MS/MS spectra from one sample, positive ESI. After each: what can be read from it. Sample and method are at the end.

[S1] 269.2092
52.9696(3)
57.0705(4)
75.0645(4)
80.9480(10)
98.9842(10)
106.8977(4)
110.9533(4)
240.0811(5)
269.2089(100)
The ion is C14H30NaO3+. Another ion of the same compound would help confirm this. Eluted at 5.2 min.

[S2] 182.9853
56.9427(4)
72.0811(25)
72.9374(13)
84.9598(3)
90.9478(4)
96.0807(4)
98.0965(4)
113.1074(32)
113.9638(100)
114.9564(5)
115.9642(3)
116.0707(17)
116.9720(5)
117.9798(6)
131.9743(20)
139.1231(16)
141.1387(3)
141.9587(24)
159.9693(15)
Reads as inorganic or metal-containing ion. Eluted at 5.2 min.

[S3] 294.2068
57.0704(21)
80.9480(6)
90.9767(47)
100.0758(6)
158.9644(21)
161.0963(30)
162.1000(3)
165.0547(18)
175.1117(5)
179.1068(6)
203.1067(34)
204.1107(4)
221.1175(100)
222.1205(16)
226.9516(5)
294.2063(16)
Tentative composition C17H28NO3+. Another ion of the same compound would help confirm this. Eluted at 5.3 min.
Peak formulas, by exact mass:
57.0704 = C4H9+
161.0963 = C11H13O+ loss of C6H15NO2
165.0547 = C9H9O3+ loss of C8H19N
175.1117 = C12H15O+ loss of C5H13NO2
179.1068 = C11H15O2+ loss of C6H13NO
221.1175 = C13H17O3+ loss of C4H11N
294.2063 = C17H28NO3+ (precursor)

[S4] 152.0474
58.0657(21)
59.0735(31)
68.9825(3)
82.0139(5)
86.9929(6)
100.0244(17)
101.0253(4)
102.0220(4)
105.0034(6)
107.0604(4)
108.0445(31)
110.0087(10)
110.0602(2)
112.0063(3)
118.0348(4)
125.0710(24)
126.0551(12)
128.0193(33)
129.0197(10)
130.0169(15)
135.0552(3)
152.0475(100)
The ion is C6H11KNO+. Another ion of the same compound would help confirm this. Eluted at 5.4 min.

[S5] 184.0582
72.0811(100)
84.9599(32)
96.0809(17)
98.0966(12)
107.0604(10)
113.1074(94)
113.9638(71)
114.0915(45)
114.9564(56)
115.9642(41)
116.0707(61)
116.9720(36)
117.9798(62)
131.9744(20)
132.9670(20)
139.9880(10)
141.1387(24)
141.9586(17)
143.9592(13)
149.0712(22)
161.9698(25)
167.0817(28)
Tentative composition C6H11NNaO4+. Much of the strong signal is not assigned to this ion. Eluted at 5.4 min.

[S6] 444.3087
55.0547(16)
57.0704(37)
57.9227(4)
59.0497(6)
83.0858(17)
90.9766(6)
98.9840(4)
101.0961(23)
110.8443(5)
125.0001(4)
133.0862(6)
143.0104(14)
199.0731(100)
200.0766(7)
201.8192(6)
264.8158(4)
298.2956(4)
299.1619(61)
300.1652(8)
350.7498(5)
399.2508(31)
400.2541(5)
Likely formula C20H43O7P ([M+NH4]+, ion C20H47NO7P+). Likely class: Organic phosphoric acids and derivatives. Eluted at 5.4 min.
Peak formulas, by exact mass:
55.0547 = C4H7+
57.0704 = C4H9+
59.0497 = C3H7O+
83.0858 = C6H11+
98.9840 = H4O4P+
101.0961 = C6H13O+
125.0001 = C2H6O4P+
133.0862 = C6H13O3+
143.0104 = C2H8O5P+
199.0731 = C6H16O5P+
299.1619 = C12H28O6P+ loss of C8H19NO
399.2508 = C18H40O7P+ loss of C2H7N

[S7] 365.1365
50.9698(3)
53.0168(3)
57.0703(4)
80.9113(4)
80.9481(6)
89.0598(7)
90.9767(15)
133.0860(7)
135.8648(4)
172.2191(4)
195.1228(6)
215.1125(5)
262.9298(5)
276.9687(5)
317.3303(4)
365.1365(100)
Tentative composition C20H22NaO5+. Another ion of the same compound would help confirm this. Eluted at 5.4 min.

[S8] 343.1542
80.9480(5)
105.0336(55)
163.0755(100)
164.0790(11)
[M+H]+ of C20H22O5; best candidate, uncertain: Di(propylene glycol) dibenzoate, CC(COCC(C)OC(=O)c1ccccc1)OC(=O)c1ccccc1. Likely class: Benzene and substituted derivatives. Eluted at 5.4 min.
Peak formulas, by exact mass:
105.0336 = C7H5O+
163.0755 = C10H11O2+ loss of C10H12O3
Ranked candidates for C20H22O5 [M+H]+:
Di(propylene glycol) dibenzoate, CC(COCC(C)OC(=O)c1ccccc1)OC(=O)c1ccccc1 (0.61)
2-(2-benzoyloxypropoxy)propyl benzoate, CC(COC(=O)c1ccccc1)OCC(C)OC(=O)c1ccccc1 (0.11)
3-(3-benzoyloxypropoxy)propyl benzoate, O=C(OCCCOCCCOC(=O)c1ccccc1)c1ccccc1 (0.10)
2-(1-benzoyloxypropan-2-yloxy)propyl benzoate, CC(COC(=O)c1ccccc1)OC(C)COC(=O)c1ccccc1 (0.09)
not listed (0.09)

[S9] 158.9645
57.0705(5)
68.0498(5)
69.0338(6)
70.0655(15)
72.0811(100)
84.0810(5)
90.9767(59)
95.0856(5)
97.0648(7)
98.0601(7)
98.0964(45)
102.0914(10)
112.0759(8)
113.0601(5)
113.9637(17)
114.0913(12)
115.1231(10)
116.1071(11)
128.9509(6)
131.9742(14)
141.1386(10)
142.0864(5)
Reads as inorganic or metal-containing ion. A better scan would help confirm this. Eluted at 5.4 min.

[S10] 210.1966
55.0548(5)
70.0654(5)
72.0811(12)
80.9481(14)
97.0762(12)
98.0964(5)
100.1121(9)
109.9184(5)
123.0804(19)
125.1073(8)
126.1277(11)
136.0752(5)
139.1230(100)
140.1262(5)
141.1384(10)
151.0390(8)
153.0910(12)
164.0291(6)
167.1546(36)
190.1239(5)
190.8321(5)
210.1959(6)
Tentative composition C12H24N3+. Eluted at 5.5 min.
Peak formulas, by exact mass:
55.0548 = C4H7+ loss of C8H17N3
70.0654 = C4H8N+ loss of C8H16N2
72.0811 = C4H10N+ loss of C8H14N2
97.0762 = C5H9N2+ loss of C7H15N
98.0964 = C6H12N+ loss of C6H12N2
100.1121 = C6H14N+ loss of C6H10N2
125.1073 = C7H13N2+ loss of C5H11N
126.1277 = C8H16N+ loss of C4H8N2
139.1230 = C8H15N2+ loss of C4H9N
141.1384 = C8H17N2+ loss of C4H7N
167.1546 = C10H19N2+ loss of C2H5N
210.1959 = C12H24N3+ (precursor)

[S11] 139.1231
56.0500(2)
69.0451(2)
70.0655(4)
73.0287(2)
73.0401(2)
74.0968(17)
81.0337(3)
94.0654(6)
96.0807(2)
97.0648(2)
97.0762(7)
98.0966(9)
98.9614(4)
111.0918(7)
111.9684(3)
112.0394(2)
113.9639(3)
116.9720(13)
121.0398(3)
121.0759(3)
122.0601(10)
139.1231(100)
Tentative composition C8H15N2+. Eluted at 5.5 min.
Peak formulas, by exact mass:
56.0500 = C3H6N+ loss of C5H9N
69.0451 = C3H5N2+ loss of C5H10
70.0655 = C4H8N+ loss of C4H7N
74.0968 = C4H12N+ loss of C4H3N
94.0654 = C6H8N+ loss of C2H7N
96.0807 = C6H10N+ loss of C2H5N
97.0762 = C5H9N2+ loss of C3H6
98.0966 = C6H12N+ loss of C2H3N
111.0918 = C6H11N2+ loss of C2H4
139.1231 = C8H15N2+ (precursor)

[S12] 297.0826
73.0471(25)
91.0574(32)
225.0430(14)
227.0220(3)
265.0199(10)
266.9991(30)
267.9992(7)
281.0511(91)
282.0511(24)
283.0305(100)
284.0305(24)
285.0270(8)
Likely iron adduct ion: FeC10H25O4S+. Eluted at 5.5 min.

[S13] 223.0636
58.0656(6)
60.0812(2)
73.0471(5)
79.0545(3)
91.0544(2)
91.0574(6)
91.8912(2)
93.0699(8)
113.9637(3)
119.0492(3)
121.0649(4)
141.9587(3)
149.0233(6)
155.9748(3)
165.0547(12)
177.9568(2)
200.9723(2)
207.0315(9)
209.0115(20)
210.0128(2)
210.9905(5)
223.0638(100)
By mass alone: 121.0649 C8H9O+, 93.0699 C7H9+, 91.0544 C7H7+, 79.0545 C6H7+, 58.0656 C3H8N+. Eluted at 5.6 min.

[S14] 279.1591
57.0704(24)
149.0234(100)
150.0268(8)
Likely formula C16H22O4 ([M+H]+, ion C16H23O4+). Likely class: Benzene and substituted derivatives. Eluted at 5.6 min.
Peak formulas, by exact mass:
57.0704 = C4H9+
149.0234 = C8H5O3+ loss of C8H18O
Ranked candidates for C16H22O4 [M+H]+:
Dibutyl phthalate, CCCCOC(=O)c1ccccc1C(=O)OCCCC (0.30)
Diisobutyl phthalate, CC(C)COC(=O)c1ccccc1C(=O)OCC(C)C (0.11)
not listed (0.59)

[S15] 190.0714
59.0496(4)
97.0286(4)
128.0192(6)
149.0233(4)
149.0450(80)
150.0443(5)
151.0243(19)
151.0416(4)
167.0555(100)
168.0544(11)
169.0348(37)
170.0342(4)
Reads as siloxane background ion. Eluted at 5.6 min.

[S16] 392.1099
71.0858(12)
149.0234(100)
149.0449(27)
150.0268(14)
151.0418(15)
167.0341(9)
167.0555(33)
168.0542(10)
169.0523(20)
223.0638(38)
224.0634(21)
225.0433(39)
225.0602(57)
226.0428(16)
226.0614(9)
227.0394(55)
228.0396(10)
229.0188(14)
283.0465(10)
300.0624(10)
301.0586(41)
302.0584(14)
By mass alone: 149.0449 C5H9O5+, 71.0858 C5H11+. Eluted at 5.6 min.

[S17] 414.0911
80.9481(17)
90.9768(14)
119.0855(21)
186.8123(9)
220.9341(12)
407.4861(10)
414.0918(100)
Reads as inorganic or metal-containing ion. Eluted at 5.6 min.

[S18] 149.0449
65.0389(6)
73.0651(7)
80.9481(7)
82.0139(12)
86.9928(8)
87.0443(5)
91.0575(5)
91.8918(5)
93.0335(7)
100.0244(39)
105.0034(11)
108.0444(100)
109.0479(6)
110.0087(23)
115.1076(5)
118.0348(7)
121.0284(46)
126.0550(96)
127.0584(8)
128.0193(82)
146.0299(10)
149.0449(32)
By mass alone: 126.0550 C6H8NO2+, 87.0443 C4H7O2+, 73.0651 C4H9O+. Eluted at 5.6 min.

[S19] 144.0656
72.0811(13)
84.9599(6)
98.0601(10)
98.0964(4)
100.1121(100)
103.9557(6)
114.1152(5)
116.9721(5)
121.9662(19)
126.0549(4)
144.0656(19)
Tentative composition C6H10NO3+. Another ion of the same compound would help confirm this. Much of the strong signal is not assigned to this ion. Eluted at 5.6 min.

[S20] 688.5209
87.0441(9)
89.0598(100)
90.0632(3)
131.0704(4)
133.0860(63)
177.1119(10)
Likely formula C34H70O12 ([M+NH4]+, ion C34H74NO12+). Likely class: Organooxygen compounds. Eluted at 5.6 min.
Peak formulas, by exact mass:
87.0441 = C4H7O2+
89.0598 = C4H9O2+
131.0704 = C6H11O3+
133.0860 = C6H13O3+
177.1119 = C8H17O4+
Ranked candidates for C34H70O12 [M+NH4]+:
CCCCCCCCCCCCOCCOCCOCCOCCOCCOCCOCCOCCOCCOCCOCCO (0.36)
CCCCCCCCCCC(C)OCCOCCOCCOCCOCCOCCOCCOCCOCCOCCOCCO (in silico) (0.04)
not listed (0.60)

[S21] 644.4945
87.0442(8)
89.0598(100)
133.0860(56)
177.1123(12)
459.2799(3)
Likely formula C32H66O11 ([M+NH4]+, ion C32H70NO11+). Likely class: Organooxygen compounds. Eluted at 5.6 min.
Peak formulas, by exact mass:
87.0442 = C4H7O2+
89.0598 = C4H9O2+
133.0860 = C6H13O3+
177.1123 = C8H17O4+
Ranked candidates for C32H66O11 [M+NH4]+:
CCCCCCCCCCCCOCCOCCOCCOCCOCCOCCOCCOCCOCCOCCO (0.37)
CC(C)CC(C)CC(CC(C)C)OCCOCCOCCOCCOCCOCCOCCOCCOCCOCCO (0.06)
CCCCCCCCCCC(C)OCCOCCOCCOCCOCCOCCOCCOCCOCCOCCO (in silico) (0.04)
not listed (0.53)

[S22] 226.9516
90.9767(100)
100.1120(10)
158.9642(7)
Likely salt cluster ion: C3H3O6Na4+. Eluted at 5.7 min.

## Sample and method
MS platform: Q Exactive
Study design: Human milk samples from a biorepository were profiled by untargeted LC-MS/MS. The runs include milk samples, solvent and no-injection blanks, and pooled QC mixes. No intervention or group comparison is defined.
Run type: blank
Method: solvent blank
